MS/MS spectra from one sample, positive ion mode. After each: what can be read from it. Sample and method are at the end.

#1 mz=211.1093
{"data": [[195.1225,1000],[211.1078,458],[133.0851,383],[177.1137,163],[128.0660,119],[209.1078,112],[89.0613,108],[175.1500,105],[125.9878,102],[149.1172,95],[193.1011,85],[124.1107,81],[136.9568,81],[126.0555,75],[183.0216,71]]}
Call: By mass alone: 149.1172 C7H17O3+, 126.0555 C6H8NO2+. No confident formula. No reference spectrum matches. RT = 0.9 min

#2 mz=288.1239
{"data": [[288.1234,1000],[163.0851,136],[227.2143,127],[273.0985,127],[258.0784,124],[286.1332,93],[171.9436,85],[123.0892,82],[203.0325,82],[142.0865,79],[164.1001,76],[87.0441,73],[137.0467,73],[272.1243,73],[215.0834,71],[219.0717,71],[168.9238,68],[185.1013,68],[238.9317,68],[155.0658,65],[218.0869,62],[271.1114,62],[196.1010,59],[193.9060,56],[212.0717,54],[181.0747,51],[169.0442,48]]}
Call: Best ion formula, uncertain: C16H18NO4+. A better scan would help confirm this. RT = 2.1 min

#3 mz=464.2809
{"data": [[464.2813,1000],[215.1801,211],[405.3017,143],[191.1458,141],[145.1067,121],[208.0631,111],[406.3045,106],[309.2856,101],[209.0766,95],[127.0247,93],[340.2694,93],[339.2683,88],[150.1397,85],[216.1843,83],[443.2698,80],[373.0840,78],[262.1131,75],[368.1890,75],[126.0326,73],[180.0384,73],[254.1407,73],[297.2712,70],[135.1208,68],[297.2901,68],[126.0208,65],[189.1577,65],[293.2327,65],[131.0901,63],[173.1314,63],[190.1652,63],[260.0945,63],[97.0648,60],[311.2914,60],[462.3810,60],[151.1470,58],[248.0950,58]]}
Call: By mass alone: 173.1314 C13H17+, 151.1470 C11H19+, 97.0648 C6H9O+. No confident formula. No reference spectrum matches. RT = 7.7 min

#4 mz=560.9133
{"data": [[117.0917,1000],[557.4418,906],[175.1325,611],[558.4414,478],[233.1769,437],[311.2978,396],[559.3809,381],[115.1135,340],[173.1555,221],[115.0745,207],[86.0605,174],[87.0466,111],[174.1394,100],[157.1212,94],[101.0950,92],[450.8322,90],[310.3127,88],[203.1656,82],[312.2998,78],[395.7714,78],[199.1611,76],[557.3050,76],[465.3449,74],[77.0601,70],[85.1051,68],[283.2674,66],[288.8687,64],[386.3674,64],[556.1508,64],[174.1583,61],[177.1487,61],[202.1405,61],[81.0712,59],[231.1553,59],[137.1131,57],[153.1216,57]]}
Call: By mass alone: 117.0917 C6H13O2+, 86.0605 C4H8NO+, 77.0601 C3H9O2+. No confident formula. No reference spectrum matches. RT = 8.5 min

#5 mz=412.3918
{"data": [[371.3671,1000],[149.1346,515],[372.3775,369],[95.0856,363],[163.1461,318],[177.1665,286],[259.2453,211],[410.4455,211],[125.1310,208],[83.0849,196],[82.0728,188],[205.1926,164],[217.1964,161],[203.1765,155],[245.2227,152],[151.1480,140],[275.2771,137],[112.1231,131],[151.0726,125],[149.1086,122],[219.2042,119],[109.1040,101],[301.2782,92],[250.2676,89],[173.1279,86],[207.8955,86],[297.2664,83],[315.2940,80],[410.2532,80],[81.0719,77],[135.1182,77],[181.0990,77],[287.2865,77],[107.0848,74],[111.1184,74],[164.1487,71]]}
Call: By mass alone: 151.1480 C11H19+, 107.0848 C8H11+, 95.0856 C7H11+, 83.0849 C6H11+. No confident formula. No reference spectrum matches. RT = 9.6 min

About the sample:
Species: Homo sapiens
Instrument: maXis impact HD
Material: stool (fecal swab)
Extract: 90% ethanol-water
Method: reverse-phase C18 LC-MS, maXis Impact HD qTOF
Project: American Gut Phase 1 - Metabolomics
